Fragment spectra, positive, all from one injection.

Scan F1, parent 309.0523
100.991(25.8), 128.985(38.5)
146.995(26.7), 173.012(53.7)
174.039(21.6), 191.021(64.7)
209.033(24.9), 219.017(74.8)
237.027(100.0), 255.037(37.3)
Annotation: Reads as metal adduct ion. Retention time: 0.4 min.

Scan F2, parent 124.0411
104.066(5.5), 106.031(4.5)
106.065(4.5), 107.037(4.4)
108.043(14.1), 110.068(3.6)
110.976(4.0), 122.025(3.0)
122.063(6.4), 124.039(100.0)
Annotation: Ion formula probably C6H6NO2+. This scan alone may not settle the call. Retention time: 0.3 min.

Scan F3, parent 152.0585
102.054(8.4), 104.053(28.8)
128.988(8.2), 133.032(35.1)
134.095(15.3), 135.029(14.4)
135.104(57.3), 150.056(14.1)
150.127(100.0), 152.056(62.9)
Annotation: Composition C5H6N5O+; not identified further. Much of the strong signal is not assigned to this ion. Retention time: 0.4 min.

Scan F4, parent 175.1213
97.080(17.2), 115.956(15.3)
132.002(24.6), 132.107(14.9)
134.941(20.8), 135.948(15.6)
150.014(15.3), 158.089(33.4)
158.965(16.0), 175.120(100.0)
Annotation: Composition C6H15N4O2+; not identified further. This scan alone may not settle the call. Much of the strong signal is not assigned to this ion. Retention time: 0.2 min.

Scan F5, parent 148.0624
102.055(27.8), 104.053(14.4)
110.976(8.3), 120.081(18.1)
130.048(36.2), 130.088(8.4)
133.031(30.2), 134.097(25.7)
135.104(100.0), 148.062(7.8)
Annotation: Ion formula probably C5H10NO4+. This scan alone may not settle the call. Much of the strong signal is not assigned to this ion. Retention time: 0.3 min.

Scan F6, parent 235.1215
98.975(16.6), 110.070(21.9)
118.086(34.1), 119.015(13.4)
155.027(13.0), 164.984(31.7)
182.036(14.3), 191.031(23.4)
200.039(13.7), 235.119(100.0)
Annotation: Ion formula probably C11H15N4O2+. This scan alone may not settle the call. Much of the strong signal is not assigned to this ion. Retention time: 0.3 min.

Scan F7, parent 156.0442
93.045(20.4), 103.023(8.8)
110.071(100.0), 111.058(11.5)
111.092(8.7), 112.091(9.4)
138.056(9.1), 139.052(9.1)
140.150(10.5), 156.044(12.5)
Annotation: Ion formula probably C5H11KNO2+. This ion alone may not settle the call. Much of the strong signal is not assigned to this ion. Retention time: 0.3 min.

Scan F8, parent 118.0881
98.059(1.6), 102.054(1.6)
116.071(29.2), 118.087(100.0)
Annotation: Composition C5H12NO2+; not identified further. Possibly formed in the source. Retention time: 0.3 min.

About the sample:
Sample origin: Streptococcus sp. C150
MS platform: maXis
Material: biofilm extract
Dataset: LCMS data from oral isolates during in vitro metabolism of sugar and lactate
Keywords: oral bacteria
